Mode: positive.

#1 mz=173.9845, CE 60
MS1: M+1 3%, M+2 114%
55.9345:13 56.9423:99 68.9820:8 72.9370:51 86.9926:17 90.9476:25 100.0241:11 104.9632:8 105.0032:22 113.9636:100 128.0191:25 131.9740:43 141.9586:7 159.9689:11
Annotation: Likely inorganic or metal-containing ion. RT 487 s.

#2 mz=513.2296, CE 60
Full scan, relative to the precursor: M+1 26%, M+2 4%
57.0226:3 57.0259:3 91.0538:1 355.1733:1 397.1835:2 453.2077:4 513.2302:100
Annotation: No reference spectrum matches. No confident formula. Neutral losses: C2H4O2 to 453.2077. Low-mass fragments fit 91.0538 C7H7+. Often a marker: 91.0538 (benzyl or tropylium); isomers are possible. RT 495 s.

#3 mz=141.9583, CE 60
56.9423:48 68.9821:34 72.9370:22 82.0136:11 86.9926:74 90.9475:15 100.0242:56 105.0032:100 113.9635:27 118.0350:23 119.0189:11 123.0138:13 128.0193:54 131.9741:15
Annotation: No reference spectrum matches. No confident formula. The spectrum may be mixed. RT 496 s.

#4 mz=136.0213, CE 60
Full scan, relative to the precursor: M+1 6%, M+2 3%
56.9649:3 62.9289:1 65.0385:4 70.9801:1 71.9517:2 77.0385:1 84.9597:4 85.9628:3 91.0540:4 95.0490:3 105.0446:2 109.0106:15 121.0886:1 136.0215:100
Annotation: Composition C7H6NS+; not identified further. RT 497 s.

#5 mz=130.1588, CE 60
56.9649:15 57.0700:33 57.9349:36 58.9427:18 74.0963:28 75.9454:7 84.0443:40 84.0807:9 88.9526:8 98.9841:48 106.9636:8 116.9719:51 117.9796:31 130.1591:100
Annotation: Composition C8H20N+; not identified further. Much of the strong signal is not assigned to this ion. The spectrum may be mixed. RT 501 s.

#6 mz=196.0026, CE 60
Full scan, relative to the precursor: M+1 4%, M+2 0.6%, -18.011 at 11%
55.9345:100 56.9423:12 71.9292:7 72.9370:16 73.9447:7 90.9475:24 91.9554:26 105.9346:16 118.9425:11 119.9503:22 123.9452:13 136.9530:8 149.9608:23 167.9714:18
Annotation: Likely inorganic or metal-containing ion. RT 502 s.

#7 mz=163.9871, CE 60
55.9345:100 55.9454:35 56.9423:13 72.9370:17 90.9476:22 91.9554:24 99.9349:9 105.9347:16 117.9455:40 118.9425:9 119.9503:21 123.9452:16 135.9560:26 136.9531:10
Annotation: Likely inorganic or metal-containing ion. The spectrum may be mixed. RT 503 s.

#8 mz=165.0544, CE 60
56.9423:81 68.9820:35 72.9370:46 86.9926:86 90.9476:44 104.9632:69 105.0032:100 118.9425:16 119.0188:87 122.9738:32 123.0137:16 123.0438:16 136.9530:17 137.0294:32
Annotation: Best ion formula, uncertain: C9H9O3+. This spectrum alone may not be enough to confirm it. Much of the strong signal is not assigned to this ion. The spectrum may be mixed. RT 509 s.

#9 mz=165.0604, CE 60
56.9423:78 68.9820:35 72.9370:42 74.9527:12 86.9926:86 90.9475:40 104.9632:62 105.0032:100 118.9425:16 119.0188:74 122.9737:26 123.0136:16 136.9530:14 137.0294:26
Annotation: Reads as magnesium adduct ion (MgC4H13O5+). The spectrum may be mixed. RT 518 s.

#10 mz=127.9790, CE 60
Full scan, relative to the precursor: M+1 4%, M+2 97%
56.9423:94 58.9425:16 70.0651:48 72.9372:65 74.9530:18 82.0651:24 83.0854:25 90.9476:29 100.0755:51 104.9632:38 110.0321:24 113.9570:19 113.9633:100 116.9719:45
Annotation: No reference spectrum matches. No confident formula. RT 521 s.

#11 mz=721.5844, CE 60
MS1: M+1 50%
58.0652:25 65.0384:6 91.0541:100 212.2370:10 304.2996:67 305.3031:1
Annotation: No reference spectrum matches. Formula candidates: C39H82N2O7P+ 0.88. If C39H82N2O7P+: assigned ions: 304.2996 C21H38N+, 212.2370 C14H30N+, 91.0541 C7H7+, 65.0384 C5H5+, 58.0652 C3H8N+. RT 547 s.

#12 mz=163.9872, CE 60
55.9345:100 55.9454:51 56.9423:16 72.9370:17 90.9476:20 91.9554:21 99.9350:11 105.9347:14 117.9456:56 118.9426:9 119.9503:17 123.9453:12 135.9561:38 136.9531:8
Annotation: Likely inorganic or metal-containing ion. This scan alone may not settle the call. The spectrum may be mixed. RT 553 s.

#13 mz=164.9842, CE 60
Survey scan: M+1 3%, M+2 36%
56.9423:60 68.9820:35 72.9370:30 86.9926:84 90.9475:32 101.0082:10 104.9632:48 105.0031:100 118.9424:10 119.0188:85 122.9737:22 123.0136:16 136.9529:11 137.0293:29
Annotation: Likely inorganic or metal-containing ion. RT 553 s.

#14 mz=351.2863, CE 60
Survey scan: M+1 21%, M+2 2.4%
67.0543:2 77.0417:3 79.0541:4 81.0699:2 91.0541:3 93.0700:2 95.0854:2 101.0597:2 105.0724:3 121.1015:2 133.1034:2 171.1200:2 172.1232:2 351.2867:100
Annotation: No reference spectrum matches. No confident formula. Low-mass fragments fit 101.0597 C5H9O2+, 95.0854 C7H11+, 93.0700 C7H9+, 91.0541 C7H7+, 81.0699 C6H9+, 79.0541 C6H7+, 67.0543 C5H7+. Often a marker: 91.0541 (benzyl or tropylium); isomers are possible. RT 555 s.

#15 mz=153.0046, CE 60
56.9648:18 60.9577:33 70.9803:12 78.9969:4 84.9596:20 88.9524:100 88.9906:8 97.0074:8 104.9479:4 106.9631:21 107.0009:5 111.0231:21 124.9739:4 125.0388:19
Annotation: Likely inorganic or metal-containing ion. The spectrum may be mixed. RT 558 s.

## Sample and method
Instrument: Thermo Q Exactive Orbitrap
Method: positive mode
Run type: pooled QC
Sample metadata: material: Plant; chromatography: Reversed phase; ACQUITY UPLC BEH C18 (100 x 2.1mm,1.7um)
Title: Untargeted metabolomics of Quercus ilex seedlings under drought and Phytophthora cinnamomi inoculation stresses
